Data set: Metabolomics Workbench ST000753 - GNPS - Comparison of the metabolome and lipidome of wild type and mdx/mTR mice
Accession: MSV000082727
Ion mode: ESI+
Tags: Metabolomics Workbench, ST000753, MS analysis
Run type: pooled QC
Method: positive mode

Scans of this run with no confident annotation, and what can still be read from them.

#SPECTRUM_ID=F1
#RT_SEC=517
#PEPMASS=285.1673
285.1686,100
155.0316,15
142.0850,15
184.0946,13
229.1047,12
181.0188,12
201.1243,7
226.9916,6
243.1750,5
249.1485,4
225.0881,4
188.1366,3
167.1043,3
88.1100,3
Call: Losses from the precursor: C4H8 to 229.1047. No confident formula. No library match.

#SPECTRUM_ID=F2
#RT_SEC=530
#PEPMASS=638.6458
638.6416,100 [precursor]
620.6323,54 [C41H82NO2+ (H2O lost)]
621.3227,10
621.3010,9
354.3664,7
603.5460,6
509.1872,5
621.6127,4
266.2820,3
621.5800,3
603.5923,3
284.3027,3
339.2907,3 [C21H39O3+]
602.6292,3
Call: Probably Cer 41:0;O2, C41H83NO3, as [M+H]+.

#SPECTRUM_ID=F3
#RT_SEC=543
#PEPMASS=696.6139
696.6094,100 [precursor]
577.5179,18 [C37H69O4+ (C5H13NO2 lost)]
581.5391,17
423.3449,15 [C26H47O4+]
397.3296,14 [C24H45O4+]
678.6698,9
591.5393,6 [C41H69NO+•]
409.3354,4
395.3162,3 [C24H43O4+]
679.6642,2
679.5824,2
678.7139,1
660.6667,1
623.3688,1
Call: Best ion formula, uncertain: C42H82NO6+. Likely class: Glycerolipids.
